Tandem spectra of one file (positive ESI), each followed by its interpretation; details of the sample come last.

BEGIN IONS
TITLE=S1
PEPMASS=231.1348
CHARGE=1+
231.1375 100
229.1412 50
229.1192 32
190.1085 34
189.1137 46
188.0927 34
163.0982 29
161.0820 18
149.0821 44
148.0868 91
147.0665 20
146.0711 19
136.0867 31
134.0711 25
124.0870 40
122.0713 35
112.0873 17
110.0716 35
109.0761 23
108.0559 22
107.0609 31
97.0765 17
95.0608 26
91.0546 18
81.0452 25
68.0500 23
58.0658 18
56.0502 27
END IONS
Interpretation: Best ion formula, uncertain: C11H15N6+. This ion alone may not settle the call. Confidence 0.89. Retention time: 299 s.
Peak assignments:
  56.0502 C3H6N+
  58.0658 C3H8N+
  68.0500 C4H6N+
  81.0452 C4H5N2+
  91.0546 C7H7+
  95.0608 C5H7N2+
  97.0765 C5H9N2+
  107.0609 C6H7N2+
  108.0559 C5H6N3+
  109.0761 C6H9N2+
  110.0716 C5H8N3+
  112.0873 C5H10N3+
  122.0713 C6H8N3+
  124.0870 C6H10N3+
  134.0711 C7H8N3+ (C4H7N3 lost)
  136.0867 C7H10N3+ (C4H5N3 lost)
  146.0711 C8H8N3+ (C3H7N3 lost)
  147.0665 C7H7N4+ (C4H8N2 lost)
  148.0868 C8H10N3+ (C3H5N3 lost)
  149.0821 C7H9N4+ (C4H6N2 lost)
  161.0820 C8H9N4+ (C3H6N2 lost)
  163.0982 C8H11N4+ (C3H4N2 lost)
  188.0927 C9H10N5+ (C2H5N lost)
  189.1137 C10H13N4+ (CH2N2 lost)
  190.1085 C9H12N5+ (C2H3N lost)
  231.1375 C11H15N6+ precursor

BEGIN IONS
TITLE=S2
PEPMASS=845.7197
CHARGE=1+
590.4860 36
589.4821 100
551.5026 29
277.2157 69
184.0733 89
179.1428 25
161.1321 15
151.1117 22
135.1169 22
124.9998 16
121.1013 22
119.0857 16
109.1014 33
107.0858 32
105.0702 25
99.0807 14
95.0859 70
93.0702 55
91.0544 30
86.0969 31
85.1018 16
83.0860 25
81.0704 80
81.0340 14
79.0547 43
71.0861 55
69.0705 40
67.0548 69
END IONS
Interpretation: Small ions: 135.1169 C10H15+, 121.1013 C9H13+, 119.0857 C9H11+, 109.1014 C8H13+, 107.0858 C8H11+, 105.0702 C8H9+, 99.0807 C6H11O+, 95.0859 C7H11+, 93.0702 C7H9+, 91.0544 C7H7+, 86.0969 C5H12N+, 85.1018 C6H13+, 83.0860 C6H11+, 81.0704 C6H9+, 81.0340 C5H5O+, 79.0547 C6H7+, 71.0861 C5H11+, 69.0705 C5H9+, 67.0548 C5H7+. Possible markers: 91.0544 (benzyl or tropylium). Formula: undetermined. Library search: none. Retention time: 301 s.

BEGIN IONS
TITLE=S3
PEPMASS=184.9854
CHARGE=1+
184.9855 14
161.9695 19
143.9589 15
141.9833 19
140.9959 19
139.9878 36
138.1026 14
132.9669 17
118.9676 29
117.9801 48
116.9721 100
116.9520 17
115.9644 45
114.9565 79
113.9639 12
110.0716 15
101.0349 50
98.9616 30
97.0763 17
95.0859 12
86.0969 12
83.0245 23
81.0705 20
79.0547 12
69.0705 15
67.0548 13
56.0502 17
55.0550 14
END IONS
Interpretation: Likely inorganic or metal-containing ion. This scan alone may not settle the call. Confidence 0.78. Retention time: 302 s.

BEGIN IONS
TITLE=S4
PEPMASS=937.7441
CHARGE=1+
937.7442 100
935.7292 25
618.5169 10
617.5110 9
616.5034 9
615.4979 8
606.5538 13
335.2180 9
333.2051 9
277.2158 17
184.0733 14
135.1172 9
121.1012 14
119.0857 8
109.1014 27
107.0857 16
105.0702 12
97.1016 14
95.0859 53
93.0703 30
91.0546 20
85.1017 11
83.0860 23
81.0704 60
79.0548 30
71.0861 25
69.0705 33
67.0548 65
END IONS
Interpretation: Best ion formula, uncertain: C57H102NaO8+. Retention time: 303 s.
Peak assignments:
  67.0548 C5H7+
  69.0705 C5H9+
  71.0861 C5H11+
  79.0548 C6H7+
  81.0704 C6H9+
  83.0860 C6H11+
  85.1017 C6H13+
  91.0546 C7H7+
  93.0703 C7H9+
  95.0859 C7H11+
  97.1016 C7H13+
  105.0702 C8H9+
  107.0857 C8H11+
  109.1014 C8H13+
  119.0857 C9H11+
  121.1012 C9H13+
  135.1172 C10H15+
  184.0733 C9H12O4+•
  277.2158 C18H29O2+
  333.2051 C18H30NaO4+
  617.5110 C37H70NaO5+
  937.7442 C57H102NaO8+ precursor

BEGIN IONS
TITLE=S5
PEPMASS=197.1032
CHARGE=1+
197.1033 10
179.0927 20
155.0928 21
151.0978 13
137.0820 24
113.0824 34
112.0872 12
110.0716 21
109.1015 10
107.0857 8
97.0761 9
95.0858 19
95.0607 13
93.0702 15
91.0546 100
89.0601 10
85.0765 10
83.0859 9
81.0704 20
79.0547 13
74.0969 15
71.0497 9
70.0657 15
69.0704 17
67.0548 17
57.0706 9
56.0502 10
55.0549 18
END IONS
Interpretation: Ion C8H13N4O2+, likely [M+H]+ of C8H12N4O2; structure open. This scan alone may not settle the call. Confidence 0.83. Retention time: 305 s.
Peak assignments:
  55.0549 C4H7+
  56.0502 C3H6N+
  57.0706 C4H9+
  67.0548 C5H7+
  69.0704 C5H9+
  70.0657 C4H8N+
  71.0497 C4H7O+
  79.0547 C6H7+
  81.0704 C6H9+
  83.0859 C6H11+
  85.0765 C4H9N2+
  95.0607 C5H7N2+
  97.0761 C5H9N2+
  110.0716 C5H8N3+ (C3H5NO2 lost)
  112.0872 C5H10N3+ (C3H3NO2 lost)
  113.0824 C4H9N4+ (C4H4O2 lost)
  137.0820 C6H9N4+ (C2H4O2 lost)
  151.0978 C7H11N4+ (CH2O2 lost)
  155.0928 C6H11N4O+ (C2H2O lost)
  179.0927 C8H11N4O+ (H2O lost)
  197.1033 C8H13N4O2+ precursor

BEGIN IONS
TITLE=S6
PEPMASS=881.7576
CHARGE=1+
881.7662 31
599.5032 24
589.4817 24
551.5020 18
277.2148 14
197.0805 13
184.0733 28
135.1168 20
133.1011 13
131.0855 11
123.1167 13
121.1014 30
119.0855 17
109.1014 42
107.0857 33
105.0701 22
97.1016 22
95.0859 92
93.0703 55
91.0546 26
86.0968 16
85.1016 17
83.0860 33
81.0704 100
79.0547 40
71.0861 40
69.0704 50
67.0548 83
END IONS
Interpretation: Small ions: 135.1168 C10H15+, 133.1011 C10H13+, 131.0855 C10H11+, 123.1167 C9H15+, 121.1014 C9H13+, 119.0855 C9H11+, 109.1014 C8H13+, 107.0857 C8H11+, 105.0701 C8H9+, 97.1016 C7H13+, 95.0859 C7H11+, 93.0703 C7H9+, 91.0546 C7H7+, 86.0968 C5H12N+, 85.1016 C6H13+, 83.0860 C6H11+, 81.0704 C6H9+, 79.0547 C6H7+, 71.0861 C5H11+, 69.0704 C5H9+, 67.0548 C5H7+. Possible markers: 91.0546 (benzyl or tropylium). Formula: undetermined. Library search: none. Retention time: 305 s.

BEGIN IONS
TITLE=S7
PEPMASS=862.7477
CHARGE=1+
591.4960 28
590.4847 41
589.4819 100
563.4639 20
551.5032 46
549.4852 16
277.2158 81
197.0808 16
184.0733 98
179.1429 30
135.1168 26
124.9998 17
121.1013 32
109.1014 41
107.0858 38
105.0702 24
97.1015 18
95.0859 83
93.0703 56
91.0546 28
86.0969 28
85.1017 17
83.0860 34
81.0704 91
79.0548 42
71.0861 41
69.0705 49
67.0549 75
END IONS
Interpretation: Small ions: 135.1168 C10H15+, 121.1013 C9H13+, 109.1014 C8H13+, 107.0858 C8H11+, 105.0702 C8H9+, 97.1015 C7H13+, 95.0859 C7H11+, 93.0703 C7H9+, 91.0546 C7H7+, 86.0969 C5H12N+, 85.1017 C6H13+, 83.0860 C6H11+, 81.0704 C6H9+, 79.0548 C6H7+, 71.0861 C5H11+, 69.0705 C5H9+, 67.0549 C5H7+. Possible markers: 91.0546 (benzyl or tropylium). Formula: undetermined. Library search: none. Retention time: 306 s.

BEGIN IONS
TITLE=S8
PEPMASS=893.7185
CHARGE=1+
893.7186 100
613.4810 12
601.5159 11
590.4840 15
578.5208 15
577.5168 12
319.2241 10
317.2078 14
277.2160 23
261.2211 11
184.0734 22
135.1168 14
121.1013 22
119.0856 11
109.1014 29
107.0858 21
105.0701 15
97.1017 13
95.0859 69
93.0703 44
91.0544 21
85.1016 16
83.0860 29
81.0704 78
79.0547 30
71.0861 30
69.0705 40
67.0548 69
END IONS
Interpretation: Small ions: 135.1168 C10H15+, 121.1013 C9H13+, 119.0856 C9H11+, 109.1014 C8H13+, 107.0858 C8H11+, 105.0701 C8H9+, 97.1017 C7H13+, 95.0859 C7H11+, 93.0703 C7H9+, 91.0544 C7H7+, 85.1016 C6H13+, 83.0860 C6H11+, 81.0704 C6H9+, 79.0547 C6H7+, 71.0861 C5H11+, 69.0705 C5H9+, 67.0548 C5H7+. Possible markers: 91.0544 (benzyl or tropylium). Formula: undetermined. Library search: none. Retention time: 307 s.

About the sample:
Sample origin: Mus musculus
Mass spectrometer: Q Exactive
Preparation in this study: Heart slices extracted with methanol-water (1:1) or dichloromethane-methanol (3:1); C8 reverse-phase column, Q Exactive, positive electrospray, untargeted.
Method: C8 column, positive mode, Q Exactive
Treatment: carnitine
Material: heart slices
Extract: methanol-water (1:1)
Latitude and longitude as deposited: 35.19 N, 97.44 W
Data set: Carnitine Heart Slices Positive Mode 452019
